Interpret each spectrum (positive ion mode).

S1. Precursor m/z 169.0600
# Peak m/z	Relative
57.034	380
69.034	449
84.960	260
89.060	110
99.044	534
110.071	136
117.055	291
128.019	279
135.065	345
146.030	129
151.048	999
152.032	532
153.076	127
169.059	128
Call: Best ion formula, uncertain: C7H9N2O3+. Eluted at 16 s.

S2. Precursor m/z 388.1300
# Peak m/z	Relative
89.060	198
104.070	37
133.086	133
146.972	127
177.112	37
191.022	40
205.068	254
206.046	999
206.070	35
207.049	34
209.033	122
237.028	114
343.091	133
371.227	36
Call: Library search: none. Formula: undetermined. By mass alone: 133.086 C6H13O3+, 89.060 C4H9O2+. Eluted at 18 s.

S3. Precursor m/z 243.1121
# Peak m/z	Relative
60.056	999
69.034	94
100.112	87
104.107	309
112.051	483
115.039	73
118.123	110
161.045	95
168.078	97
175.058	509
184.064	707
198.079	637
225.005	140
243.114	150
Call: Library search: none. Formula: undetermined. By mass alone: 118.123 C6H16NO+, 104.107 C5H14NO+, 100.112 C6H14N+, 69.034 C4H5O+. Eluted at 18 s.

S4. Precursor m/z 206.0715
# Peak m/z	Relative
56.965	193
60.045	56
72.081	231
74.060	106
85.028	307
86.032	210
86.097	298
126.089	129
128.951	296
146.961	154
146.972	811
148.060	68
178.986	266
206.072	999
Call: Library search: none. Formula: undetermined. By mass alone: 60.045 C2H6NO+. Eluted at 19 s.

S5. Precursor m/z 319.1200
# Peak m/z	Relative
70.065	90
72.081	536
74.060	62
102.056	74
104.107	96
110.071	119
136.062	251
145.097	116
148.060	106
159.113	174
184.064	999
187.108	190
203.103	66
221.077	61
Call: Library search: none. Formula: undetermined. By mass alone: 136.062 C5H6N5+, 110.071 C5H8N3+, 104.107 C5H14NO+, 102.056 C4H8NO2+, 74.060 C3H8NO+, 72.081 C4H10N+, 70.065 C4H8N+. Eluted at 20 s.

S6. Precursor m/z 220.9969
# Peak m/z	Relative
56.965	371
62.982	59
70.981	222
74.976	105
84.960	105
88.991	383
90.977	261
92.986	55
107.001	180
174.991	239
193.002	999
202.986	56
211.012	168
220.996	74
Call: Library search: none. Formula: undetermined. Mass differences fit CO to 193.002, CH2O2 to 174.991. Eluted at 27 s.

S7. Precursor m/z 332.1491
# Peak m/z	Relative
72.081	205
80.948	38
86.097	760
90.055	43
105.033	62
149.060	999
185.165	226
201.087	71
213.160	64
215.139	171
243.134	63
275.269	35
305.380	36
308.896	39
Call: Best ion formula, uncertain: C18H22NO5+. Eluted at 39 s.
Fragment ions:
- 149.060 = C9H9O2+
- 105.033 = C7H5O+
- 90.055 = C3H8NO2+
- 86.097 = C5H12N+
- 72.081 = C4H10N+
Structure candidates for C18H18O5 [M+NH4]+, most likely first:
- Diethylene glycol dibenzoate, O=C(OCCOCCOC(=O)c1ccccc1)c1ccccc1 (25%)
- none of these (75%)

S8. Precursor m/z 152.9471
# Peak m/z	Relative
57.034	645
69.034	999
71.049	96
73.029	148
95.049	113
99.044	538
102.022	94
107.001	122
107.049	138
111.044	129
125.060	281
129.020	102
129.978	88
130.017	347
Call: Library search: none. Formula: undetermined. Eluted at 65 s.

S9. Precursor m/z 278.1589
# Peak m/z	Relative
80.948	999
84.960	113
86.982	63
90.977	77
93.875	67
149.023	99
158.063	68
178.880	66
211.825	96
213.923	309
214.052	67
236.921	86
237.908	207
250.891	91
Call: Composition C12H24NO6+; not identified further. This scan alone may not settle the call. Some main peaks are unassigned, so the spectrum may be mixed. Eluted at 86 s.

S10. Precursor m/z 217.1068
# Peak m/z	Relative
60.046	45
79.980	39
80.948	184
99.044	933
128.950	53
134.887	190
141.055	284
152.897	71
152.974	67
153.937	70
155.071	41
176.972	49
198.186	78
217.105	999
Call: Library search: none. Formula: undetermined. By mass alone: 141.055 C7H9O3+, 99.044 C5H7O2+. Eluted at 150 s.

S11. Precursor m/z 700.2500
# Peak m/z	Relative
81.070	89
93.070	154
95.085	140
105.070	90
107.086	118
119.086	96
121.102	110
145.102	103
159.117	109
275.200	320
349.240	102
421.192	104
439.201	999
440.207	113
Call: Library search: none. Formula: undetermined. By mass alone: 159.117 C12H15+, 145.102 C11H13+, 121.102 C9H13+, 119.086 C9H11+, 107.086 C8H11+, 105.070 C8H9+, 95.085 C7H11+, 93.070 C7H9+, 81.070 C6H9+. Eluted at 178 s.

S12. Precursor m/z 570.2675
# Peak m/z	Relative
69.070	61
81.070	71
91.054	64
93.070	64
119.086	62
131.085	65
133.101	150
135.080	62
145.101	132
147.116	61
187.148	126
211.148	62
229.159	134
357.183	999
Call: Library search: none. Formula candidates: C24H45NO12P+ (score 0.14, explains 100%). By mass alone: 147.116 C11H15+, 145.101 C11H13+, 135.080 C9H11O+, 133.101 C10H13+, 131.085 C10H11+, 119.086 C9H11+, 93.070 C7H9+, 91.054 C7H7+, 81.070 C6H9+, 69.070 C5H9+. Eluted at 181 s.

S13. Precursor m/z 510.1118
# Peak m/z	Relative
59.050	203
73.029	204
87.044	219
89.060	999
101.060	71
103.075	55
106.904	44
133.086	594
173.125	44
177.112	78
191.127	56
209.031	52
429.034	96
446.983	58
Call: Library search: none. Formula candidates: C15H28NO16S+ (score 0.10, explains 85%). By mass alone: 133.086 C6H13O3+, 103.075 C5H11O2+, 101.060 C5H9O2+, 89.060 C4H9O2+, 87.044 C4H7O2+, 73.029 C3H5O2+, 59.050 C3H7O+. Eluted at 182 s.

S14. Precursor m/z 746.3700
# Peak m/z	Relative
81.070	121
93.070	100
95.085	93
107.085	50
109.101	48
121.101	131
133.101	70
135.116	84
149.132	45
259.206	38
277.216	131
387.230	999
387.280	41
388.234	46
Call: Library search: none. Formula candidates: C34H56N3O15+ (score 0.23, explains 100%). By mass alone: 135.116 C10H15+, 133.101 C10H13+, 121.101 C9H13+, 95.085 C7H11+, 93.070 C7H9+, 81.070 C6H9+. Eluted at 198 s.

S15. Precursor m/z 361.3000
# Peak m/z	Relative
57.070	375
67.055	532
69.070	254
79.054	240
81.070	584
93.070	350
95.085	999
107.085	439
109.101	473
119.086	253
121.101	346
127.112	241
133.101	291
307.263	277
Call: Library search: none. Formula: undetermined. By mass alone: 133.101 C10H13+, 127.112 C8H15O+, 121.101 C9H13+, 119.086 C9H11+, 109.101 C8H13+, 107.085 C8H11+, 95.085 C7H11+, 93.070 C7H9+, 81.070 C6H9+, 79.054 C6H7+, 69.070 C5H9+, 67.055 C5H7+, 57.070 C4H9+. Eluted at 200 s.

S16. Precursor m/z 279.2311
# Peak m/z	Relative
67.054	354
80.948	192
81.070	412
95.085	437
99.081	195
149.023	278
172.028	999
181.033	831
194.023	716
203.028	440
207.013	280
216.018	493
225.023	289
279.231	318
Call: Best ion formula, uncertain: C18H31O2+. Some main peaks are unassigned, so the spectrum may be mixed. Eluted at 207 s.

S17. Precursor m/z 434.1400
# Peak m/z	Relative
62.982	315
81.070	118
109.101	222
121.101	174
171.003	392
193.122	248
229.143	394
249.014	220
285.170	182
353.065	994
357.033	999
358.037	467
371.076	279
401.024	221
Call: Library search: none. Formula: undetermined. By mass alone: 121.101 C9H13+, 109.101 C8H13+, 81.070 C6H9+. Eluted at 208 s.

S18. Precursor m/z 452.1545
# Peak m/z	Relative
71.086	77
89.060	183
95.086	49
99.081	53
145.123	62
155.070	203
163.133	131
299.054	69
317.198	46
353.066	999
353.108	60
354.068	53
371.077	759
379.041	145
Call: Best ion formula, uncertain: C21H26NO10+. Eluted at 209 s.
Fragment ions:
- 371.077 = C19H15O8+ (loss of C2H11NO2)
- 353.066 = C19H13O7+ (loss of C2H13NO3)
- 163.133 = C8H19O3+
- 155.070 = C8H11O3+
- 145.123 = C8H17O2+
- 99.081 = C6H11O+
- 95.086 = C7H11+
- 89.060 = C4H9O2+
- 71.086 = C5H11+

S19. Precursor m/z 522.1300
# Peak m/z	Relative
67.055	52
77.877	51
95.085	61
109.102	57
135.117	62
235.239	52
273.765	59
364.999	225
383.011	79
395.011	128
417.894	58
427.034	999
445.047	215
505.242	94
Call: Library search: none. Formula: undetermined. By mass alone: 135.117 C10H15+, 109.102 C8H13+, 95.085 C7H11+, 67.055 C5H7+. Eluted at 213 s.

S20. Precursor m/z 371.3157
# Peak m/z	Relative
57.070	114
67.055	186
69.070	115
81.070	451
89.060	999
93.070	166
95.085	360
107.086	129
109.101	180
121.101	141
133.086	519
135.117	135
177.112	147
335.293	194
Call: Best ion formula, uncertain: C22H43O4+. Eluted at 221 s.
Fragment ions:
- 335.293 = C22H39O2+ (loss of 2 H2O)
- 135.117 = C10H15+
- 121.101 = C9H13+
- 109.101 = C8H13+
- 107.086 = C8H11+
- 95.085 = C7H11+
- 93.070 = C7H9+
- 81.070 = C6H9+
- 69.070 = C5H9+
- 67.055 = C5H7+
- 57.070 = C4H9+

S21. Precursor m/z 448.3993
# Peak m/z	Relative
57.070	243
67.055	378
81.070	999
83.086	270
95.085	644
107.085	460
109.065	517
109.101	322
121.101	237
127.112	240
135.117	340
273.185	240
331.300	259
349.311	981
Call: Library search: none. Formula candidates: C25H54NO5+ (score 0.80, explains 89%). If C25H54NO5+: fragment formulas: 349.311 C23H41O2+, 331.300 C23H39O+, 135.117 C10H15+, 127.112 C8H15O+, 121.101 C9H13+, 109.101 C8H13+, 109.065 C7H9O+, 107.085 C8H11+, 95.085 C7H11+, 83.086 C6H11+, 81.070 C6H9+, 67.055 C5H7+, 57.070 C4H9+. Eluted at 234 s.

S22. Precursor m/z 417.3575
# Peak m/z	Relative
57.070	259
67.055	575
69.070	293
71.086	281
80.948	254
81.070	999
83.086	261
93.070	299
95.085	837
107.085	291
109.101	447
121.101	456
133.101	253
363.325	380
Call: C24H49O5+; most likely C24H48O5 as [M+H]+. No structure assigned. Eluted at 248 s.
Fragment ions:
- 363.325 = C24H43O2+ (loss of 3 H2O)
- 133.101 = C10H13+
- 121.101 = C9H13+
- 109.101 = C8H13+
- 107.085 = C8H11+
- 95.085 = C7H11+
- 93.070 = C7H9+
- 83.086 = C6H11+
- 81.070 = C6H9+
- 71.086 = C5H11+
- 69.070 = C5H9+
- 67.055 = C5H7+
- 57.070 = C4H9+

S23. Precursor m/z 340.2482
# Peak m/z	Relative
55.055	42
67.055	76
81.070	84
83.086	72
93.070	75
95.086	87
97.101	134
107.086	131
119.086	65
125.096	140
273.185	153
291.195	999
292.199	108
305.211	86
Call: A weak lead: FA 18:4;O2 methyl ester, C19H30O4, [M+NH4]+. Eluted at 277 s.
Fragment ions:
- 305.211 = C19H29O3+ (loss of H2O + NH3)
- 291.195 = C18H27O3+ (loss of CH7NO)
- 273.185 = C18H25O2+ (loss of CH9NO2)
- 125.096 = C8H13O+
- 119.086 = C9H11+
- 107.086 = C8H11+
- 97.101 = C7H13+
- 95.086 = C7H11+
- 93.070 = C7H9+
- 83.086 = C6H11+
- 81.070 = C6H9+
- 67.055 = C5H7+
- 55.055 = C4H7+

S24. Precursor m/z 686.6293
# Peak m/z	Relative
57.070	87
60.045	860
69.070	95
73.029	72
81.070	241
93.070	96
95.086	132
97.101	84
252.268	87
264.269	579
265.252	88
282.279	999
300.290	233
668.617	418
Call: A weak lead: Cer 41:0;O5, C41H83NO6, [M+H]+. Eluted at 391 s.
Fragment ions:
- 668.617 = C41H82NO5+ (loss of H2O)
- 300.290 = C18H38NO2+
- 282.279 = C18H36NO+
- 265.252 = C18H33O+
- 264.269 = C18H34N+
- 252.268 = C17H34N+
- 97.101 = C7H13+
- 95.086 = C7H11+
- 93.070 = C7H9+
- 81.070 = C6H9+
- 73.029 = C3H5O2+
- 69.070 = C5H9+
- 60.045 = C2H6NO+
- 57.070 = C4H9+

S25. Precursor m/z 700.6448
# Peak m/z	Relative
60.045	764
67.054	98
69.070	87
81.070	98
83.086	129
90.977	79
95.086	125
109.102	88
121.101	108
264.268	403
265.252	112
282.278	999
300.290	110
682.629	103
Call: C42H86NO6+; most likely C42H85NO6 as [M+H]+. No structure assigned. Likely class: Sphingolipids. Eluted at 445 s.
Fragment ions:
- 300.290 = C18H38NO2+
- 282.278 = C18H36NO+
- 265.252 = C18H33O+
- 264.268 = C18H34N+
- 121.101 = C9H13+
- 109.102 = C8H13+
- 95.086 = C7H11+
- 83.086 = C6H11+
- 81.070 = C6H9+
- 69.070 = C5H9+
- 67.054 = C5H7+
- 60.045 = C2H6NO+

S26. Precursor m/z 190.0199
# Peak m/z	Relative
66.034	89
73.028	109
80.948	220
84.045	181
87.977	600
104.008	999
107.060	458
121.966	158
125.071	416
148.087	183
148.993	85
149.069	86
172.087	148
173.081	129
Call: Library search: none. Formula: undetermined. Eluted at 461 s.

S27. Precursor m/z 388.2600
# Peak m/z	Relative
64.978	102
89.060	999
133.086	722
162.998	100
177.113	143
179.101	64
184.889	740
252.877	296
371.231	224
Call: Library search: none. Formula: undetermined. By mass alone: 133.086 C6H13O3+, 89.060 C4H9O2+. Eluted at 464 s.

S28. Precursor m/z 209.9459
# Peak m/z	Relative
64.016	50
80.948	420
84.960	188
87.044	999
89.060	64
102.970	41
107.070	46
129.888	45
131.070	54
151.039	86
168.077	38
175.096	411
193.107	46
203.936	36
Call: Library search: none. Formula: undetermined. Eluted at 547 s.

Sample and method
Source given for the study: environmental samples
MS platform: Q Exactive
Preparation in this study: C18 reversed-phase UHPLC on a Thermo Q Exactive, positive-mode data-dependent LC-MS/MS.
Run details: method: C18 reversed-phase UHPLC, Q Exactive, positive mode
Project: EMP 500 Metabolomics
